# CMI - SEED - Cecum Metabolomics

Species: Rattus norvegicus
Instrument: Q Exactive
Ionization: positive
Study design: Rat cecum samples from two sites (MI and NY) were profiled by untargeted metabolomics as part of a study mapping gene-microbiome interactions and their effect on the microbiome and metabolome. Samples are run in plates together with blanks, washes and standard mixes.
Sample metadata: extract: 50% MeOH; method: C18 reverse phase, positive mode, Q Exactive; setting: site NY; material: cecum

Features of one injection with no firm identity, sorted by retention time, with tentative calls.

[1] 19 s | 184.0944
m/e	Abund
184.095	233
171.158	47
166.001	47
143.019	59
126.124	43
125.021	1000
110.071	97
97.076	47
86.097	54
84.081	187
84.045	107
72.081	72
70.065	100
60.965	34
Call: [M+Na]+ of C7H15NO3; best candidate, uncertain: Carnitine, C[N+](C)(C)CC(O)CC(=O)O.
Structure candidates for C7H16NO3 [M+Na]+, most likely first: Carnitine, C[N+](C)(C)CC(O)CC(=O)O: 56%; none of these: 44%
Peaks: 184.095: C7H15NNaO3+ precursor; 125.021: C4H6NaO3+; 86.097: C5H12N+; 84.081: C5H10N+; 84.045: C4H6NO+; 72.081: C4H10N+; 70.065: C4H8N+

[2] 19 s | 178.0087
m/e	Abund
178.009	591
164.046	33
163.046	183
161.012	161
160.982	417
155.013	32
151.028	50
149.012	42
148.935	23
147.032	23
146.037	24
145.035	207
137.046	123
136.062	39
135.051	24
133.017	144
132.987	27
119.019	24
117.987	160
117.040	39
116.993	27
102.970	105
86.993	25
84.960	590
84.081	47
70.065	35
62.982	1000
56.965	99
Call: Precursor loses NH3 to 160.982, C2H4O2 to 117.987.

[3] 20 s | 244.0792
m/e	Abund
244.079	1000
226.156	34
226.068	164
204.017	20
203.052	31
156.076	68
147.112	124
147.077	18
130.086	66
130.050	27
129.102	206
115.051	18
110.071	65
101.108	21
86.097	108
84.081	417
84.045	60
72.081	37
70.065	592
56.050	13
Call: Tentatively N-acetylglucosamine, CC(=O)NC1C(O)OC(CO)C(O)C1O or a related isomer (C8H15NO6, [M+Na]+). Class: Organooxygen compounds.
Structure candidates for C8H15NO6 [M+Na]+, most likely first: N-acetylglucosamine, CC(=O)NC1C(O)OC(CO)C(O)C1O: 34%; N-Acetyl-D-Mannosamine, CC(=O)NC(C=O)C(O)C(O)C(O)CO: 19%; none of these: 47%
Peaks: 244.079: C8H15NNaO6+ precursor; 226.068: C8H13NNaO5+; 203.052: C6H12NaO6+; 130.086: C6H12NO2+; 130.050: C5H8NO3+; 86.097: C5H12N+; 84.081: C5H10N+; 84.045: C4H6NO+; 72.081: C4H10N+; 70.065: C4H8N+

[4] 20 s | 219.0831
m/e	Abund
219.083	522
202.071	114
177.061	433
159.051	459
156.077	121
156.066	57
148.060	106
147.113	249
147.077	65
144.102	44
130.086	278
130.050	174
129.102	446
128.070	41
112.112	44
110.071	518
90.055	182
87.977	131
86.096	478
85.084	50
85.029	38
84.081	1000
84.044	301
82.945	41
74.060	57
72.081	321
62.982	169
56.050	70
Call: Fragments with one fitting formula: 110.071 C5H8N3+. Often a marker: 110.071 (histidine immonium); isomers are possible.

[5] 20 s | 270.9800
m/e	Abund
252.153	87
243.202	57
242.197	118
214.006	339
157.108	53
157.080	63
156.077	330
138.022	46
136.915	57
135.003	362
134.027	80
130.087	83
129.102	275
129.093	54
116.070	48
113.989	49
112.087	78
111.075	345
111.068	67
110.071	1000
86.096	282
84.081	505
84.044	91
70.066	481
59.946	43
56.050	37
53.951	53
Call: Fragments with one fitting formula: 70.066 C4H8N+. Often a marker: 70.066 (proline immonium); isomers are possible.

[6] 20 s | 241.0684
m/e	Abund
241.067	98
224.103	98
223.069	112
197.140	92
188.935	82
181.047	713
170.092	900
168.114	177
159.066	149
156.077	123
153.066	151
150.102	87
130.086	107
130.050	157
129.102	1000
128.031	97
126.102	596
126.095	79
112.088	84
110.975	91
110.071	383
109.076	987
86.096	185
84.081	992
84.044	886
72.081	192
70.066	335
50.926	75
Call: Precursor loses C2H4O2 to 181.047. Fragments with one fitting formula: 170.092 C7H12N3O2+, 130.050 C5H8NO3+, 110.071 C5H8N3+, 109.076 C6H9N2+, 84.044 C4H6NO+, 70.066 C4H8N+. Often a marker: 110.071 (histidine immonium), 84.044 (glutamate or glutamine fragment), 70.066 (proline immonium); isomers are possible.

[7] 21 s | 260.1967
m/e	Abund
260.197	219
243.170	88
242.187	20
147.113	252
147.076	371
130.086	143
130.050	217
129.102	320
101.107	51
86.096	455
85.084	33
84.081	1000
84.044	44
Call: [M+H]+ of C12H25N3O3; probably H-Lys-Leu-OH, CC(C)CC(NC(=O)C(N)CCCCN)C(=O)O or a near isomer. Class: Carboxylic acids and derivatives.
Structure candidates for C12H25N3O3 [M+H]+, most likely first: Lysyl-Isoleucine, CCC(C)C(NC(=O)C(N)CCCCN)C(=O)O: 9%; isoleucyl-lysine, CCC(C)C(N)C(=O)NC(CCCCN)C(=O)O: 5%; H-Lys-Leu-OH, CC(C)CC(NC(=O)C(N)CCCCN)C(=O)O: 5%; 6-amino-2-(2-aminohexanoylamino)hexanoic acid, CCCCC(N)C(=O)NC(CCCCN)C(=O)O: 3%; none of these: 78%
Peaks: 260.197: C12H26N3O3+ precursor; 243.170: C12H23N2O3+; 147.113: C6H15N2O2+; 147.076: C5H11N2O3+; 130.086: C6H12NO2+; 130.050: C5H8NO3+; 129.102: C6H13N2O+; 101.107: C5H13N2+; 86.096: C5H12N+; 84.081: C5H10N+; 84.044: C4H6NO+

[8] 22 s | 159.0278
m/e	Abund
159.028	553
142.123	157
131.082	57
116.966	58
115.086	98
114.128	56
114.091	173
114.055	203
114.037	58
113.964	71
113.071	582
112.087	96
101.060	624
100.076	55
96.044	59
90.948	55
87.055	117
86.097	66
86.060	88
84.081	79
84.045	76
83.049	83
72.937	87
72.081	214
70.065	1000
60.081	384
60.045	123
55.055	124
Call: Ion formula probably C5H4N4NaO+. Possibly formed in the source. Some main peaks are unassigned, so the spectrum may be mixed.
